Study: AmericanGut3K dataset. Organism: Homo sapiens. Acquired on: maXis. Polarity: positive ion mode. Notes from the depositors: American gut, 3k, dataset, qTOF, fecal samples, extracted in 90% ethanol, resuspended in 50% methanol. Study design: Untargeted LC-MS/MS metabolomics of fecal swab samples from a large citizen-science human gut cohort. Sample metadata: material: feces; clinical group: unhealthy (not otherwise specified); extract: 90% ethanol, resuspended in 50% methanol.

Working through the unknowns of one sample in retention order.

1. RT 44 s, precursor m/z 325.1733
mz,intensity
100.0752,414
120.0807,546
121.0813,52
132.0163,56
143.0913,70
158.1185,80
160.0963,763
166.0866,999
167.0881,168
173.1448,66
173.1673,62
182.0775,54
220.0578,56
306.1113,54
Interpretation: Fragments with one fitting formula: 160.0963 C7H14NO3+, 120.0807 C8H10N+.

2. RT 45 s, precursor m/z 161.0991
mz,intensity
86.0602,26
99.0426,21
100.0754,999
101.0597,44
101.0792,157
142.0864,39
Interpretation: Tentative composition C8H17OS+. This scan alone may not settle the call. Much of the strong signal is not assigned to this ion.

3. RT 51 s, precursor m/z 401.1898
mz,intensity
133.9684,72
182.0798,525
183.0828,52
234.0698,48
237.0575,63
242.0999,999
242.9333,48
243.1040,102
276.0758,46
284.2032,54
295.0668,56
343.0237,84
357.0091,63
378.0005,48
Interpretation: Ranked ion formulas (unconfirmed): C22H29N2O3S+ 0.08.

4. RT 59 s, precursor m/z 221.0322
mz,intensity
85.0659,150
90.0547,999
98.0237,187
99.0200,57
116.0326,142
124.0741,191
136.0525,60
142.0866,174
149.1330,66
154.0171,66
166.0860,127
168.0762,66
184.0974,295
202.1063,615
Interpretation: Fragments with one fitting formula: 98.0237 C4H4NO2+, 90.0547 C3H8NO2+.

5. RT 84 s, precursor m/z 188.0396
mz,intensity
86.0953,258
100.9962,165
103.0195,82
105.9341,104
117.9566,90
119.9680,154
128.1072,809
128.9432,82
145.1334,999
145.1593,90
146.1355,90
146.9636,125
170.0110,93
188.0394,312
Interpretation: No annotation.

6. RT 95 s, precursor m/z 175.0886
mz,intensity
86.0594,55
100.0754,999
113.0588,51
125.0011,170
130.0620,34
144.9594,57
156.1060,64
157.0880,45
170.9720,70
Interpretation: Fragments with one fitting formula: 100.0754 C5H10NO+, 86.0594 C4H8NO+.

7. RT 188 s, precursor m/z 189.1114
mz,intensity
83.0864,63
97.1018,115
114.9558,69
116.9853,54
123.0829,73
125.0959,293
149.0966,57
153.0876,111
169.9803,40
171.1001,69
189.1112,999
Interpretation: Tentatively Azelaic acid, O=C(O)CCCCCCCC(=O)O (C9H16O4, [M+H]+).

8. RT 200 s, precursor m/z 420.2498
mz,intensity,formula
89.0589,53,
133.0845,37,
168.1011,89,C9H14NO2+
169.1048,25,
194.1039,75,C10H14N2O2+•
249.1590,98,C14H21N2O2+
250.1602,27,
277.1544,101,C15H21N2O3+
293.1396,24,C19H19NO2+•
294.1609,33,C20H22O2+•
295.1607,103,
321.1733,29,
418.2264,41,
420.2498,999,C22H34N3O5+ precursor
Interpretation: Tentative composition C22H34N3O5+. This scan alone may not settle the call. (p = 0.77)

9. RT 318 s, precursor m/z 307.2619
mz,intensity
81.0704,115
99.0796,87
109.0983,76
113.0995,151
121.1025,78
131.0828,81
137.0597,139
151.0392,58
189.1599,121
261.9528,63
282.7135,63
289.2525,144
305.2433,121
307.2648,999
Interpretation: Fragments with one fitting formula: 137.0597 C8H9O2+, 81.0704 C6H9+.

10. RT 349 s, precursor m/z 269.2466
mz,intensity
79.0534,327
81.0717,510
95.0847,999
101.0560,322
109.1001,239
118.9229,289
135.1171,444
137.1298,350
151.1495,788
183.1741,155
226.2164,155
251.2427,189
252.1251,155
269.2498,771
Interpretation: Tentative composition C17H33O2+.

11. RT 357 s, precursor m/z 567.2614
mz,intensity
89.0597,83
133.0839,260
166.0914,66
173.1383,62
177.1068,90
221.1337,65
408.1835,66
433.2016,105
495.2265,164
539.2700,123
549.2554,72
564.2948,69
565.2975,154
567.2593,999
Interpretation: Fragments with one fitting formula: 89.0597 C4H9O2+.

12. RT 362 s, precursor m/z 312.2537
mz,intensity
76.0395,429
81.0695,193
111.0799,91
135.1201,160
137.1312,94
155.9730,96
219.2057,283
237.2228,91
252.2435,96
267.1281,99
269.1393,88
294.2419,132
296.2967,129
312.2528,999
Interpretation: The ion is C18H34NO3+.

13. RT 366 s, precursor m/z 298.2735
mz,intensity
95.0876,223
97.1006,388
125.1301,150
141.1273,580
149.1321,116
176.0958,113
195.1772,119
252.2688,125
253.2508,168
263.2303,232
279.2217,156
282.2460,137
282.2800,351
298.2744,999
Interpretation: The ion is C18H36NO2+.

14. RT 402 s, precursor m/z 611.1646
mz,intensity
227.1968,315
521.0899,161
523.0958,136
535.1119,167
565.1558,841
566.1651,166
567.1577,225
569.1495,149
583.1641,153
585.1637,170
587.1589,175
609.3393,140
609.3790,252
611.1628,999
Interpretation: No annotation.

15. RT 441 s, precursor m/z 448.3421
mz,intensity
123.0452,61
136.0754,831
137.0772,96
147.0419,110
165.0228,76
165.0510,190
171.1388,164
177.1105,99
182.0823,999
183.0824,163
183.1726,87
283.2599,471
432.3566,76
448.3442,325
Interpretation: The ion is C27H46NO4+.

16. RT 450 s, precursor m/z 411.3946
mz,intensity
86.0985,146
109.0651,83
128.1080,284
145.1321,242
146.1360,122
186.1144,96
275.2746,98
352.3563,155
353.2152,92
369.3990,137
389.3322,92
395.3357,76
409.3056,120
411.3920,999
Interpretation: Tentative composition C25H51N2O2+. This scan alone may not settle the call.

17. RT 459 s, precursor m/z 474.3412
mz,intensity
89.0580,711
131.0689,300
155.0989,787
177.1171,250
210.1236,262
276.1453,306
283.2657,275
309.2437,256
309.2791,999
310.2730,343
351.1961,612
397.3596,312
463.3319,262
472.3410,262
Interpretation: No confident match or formula.

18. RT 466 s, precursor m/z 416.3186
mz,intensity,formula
81.0700,83,C6H9+
104.0518,327,C4H10NS+
120.0793,54,
133.0298,90,
150.0584,999,C5H12NO2S+
151.0622,73,
152.0532,79,C8H10NS+
166.0829,47,
267.2617,65,
357.7093,55,
368.3175,211,
369.3169,71,
398.3073,49,C23H44NO2S+
416.3199,211,C23H46NO3S+ precursor
Interpretation: Tentatively N-Stearoyl Methionine, CCCCCCCCCCCCCCCCCC(=O)NC(CCSC)C(=O)O or a related isomer (C23H45NO3S, [M+H]+). Likely class: Carboxylic acids and derivatives. (p = 0.58).
Structure candidates for C23H45NO3S [M+H]+, most likely first: N-Stearoyl Methionine, CCCCCCCCCCCCCCCCCC(=O)NC(CCSC)C(=O)O: 0.58; something else: 0.42

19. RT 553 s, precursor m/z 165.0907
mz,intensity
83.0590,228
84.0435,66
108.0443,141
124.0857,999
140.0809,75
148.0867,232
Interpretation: Tentative composition C10H13O2+. This scan alone may not settle the call. Much of the strong signal is not assigned to this ion.

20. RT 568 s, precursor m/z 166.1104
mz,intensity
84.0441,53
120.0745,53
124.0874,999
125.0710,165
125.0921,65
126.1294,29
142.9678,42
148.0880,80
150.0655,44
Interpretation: Fragments with one fitting formula: 125.0710 C6H9N2O+.

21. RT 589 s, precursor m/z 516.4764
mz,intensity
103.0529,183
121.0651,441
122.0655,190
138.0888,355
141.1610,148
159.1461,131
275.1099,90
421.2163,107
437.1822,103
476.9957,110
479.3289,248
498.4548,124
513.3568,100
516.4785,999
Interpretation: The ion is C34H62NO2+.

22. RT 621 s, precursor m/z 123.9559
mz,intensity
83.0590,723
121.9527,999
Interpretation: Reads as inorganic or metal-containing ion. This scan alone may not settle the call. (p = 0.76)
